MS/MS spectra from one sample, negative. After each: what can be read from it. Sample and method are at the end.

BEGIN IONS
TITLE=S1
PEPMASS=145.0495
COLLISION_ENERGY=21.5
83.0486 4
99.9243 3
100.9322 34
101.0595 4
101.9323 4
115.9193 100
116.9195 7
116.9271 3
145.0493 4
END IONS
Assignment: Reads as inorganic or metal-containing ion. The spectrum may be mixed. Retention time: 28.7 min.

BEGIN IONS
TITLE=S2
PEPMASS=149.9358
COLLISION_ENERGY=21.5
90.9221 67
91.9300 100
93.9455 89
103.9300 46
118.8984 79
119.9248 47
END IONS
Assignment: Reads as inorganic or metal-containing ion. Retention time: 28.7 min.

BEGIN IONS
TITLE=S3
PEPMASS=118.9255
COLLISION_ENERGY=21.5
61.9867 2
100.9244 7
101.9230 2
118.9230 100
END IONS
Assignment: Reads as inorganic or metal-containing ion. The spectrum may be mixed. Retention time: 28.7 min.

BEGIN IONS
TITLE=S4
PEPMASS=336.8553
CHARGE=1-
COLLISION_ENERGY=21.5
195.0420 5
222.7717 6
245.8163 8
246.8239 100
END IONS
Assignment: Reads as inorganic or metal-containing ion. Retention time: 28.7 min.

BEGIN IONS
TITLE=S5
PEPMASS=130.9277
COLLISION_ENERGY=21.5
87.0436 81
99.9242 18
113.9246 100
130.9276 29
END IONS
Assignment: Reads as inorganic or metal-containing ion. The spectrum may be mixed. Retention time: 28.7 min.

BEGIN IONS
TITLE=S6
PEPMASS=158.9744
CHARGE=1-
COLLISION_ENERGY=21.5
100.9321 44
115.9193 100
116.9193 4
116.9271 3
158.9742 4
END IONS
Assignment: Reads as inorganic or metal-containing ion. Retention time: 28.7 min.

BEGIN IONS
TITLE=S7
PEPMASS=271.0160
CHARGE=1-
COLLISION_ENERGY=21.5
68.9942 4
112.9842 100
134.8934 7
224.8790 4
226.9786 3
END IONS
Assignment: Reads as inorganic or metal-containing ion. Retention time: 28.7 min.

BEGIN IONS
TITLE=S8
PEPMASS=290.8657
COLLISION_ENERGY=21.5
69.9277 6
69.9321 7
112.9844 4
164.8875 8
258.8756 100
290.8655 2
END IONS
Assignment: Reads as inorganic or metal-containing ion. Retention time: 28.7 min.

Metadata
Organism or sample type: Solanum lycopersicum
Instrument: Thermo Q Exactive Plus Orbitrap
Study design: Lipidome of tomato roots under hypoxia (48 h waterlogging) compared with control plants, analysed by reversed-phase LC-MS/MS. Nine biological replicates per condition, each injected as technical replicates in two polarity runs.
Method: C30 reversed phase, negative mode
Extract: isopropanol/chloroform/methanol lipid extraction
Material: roots
Strain: Moneymaker
Treatment: control (no waterlogging)
Data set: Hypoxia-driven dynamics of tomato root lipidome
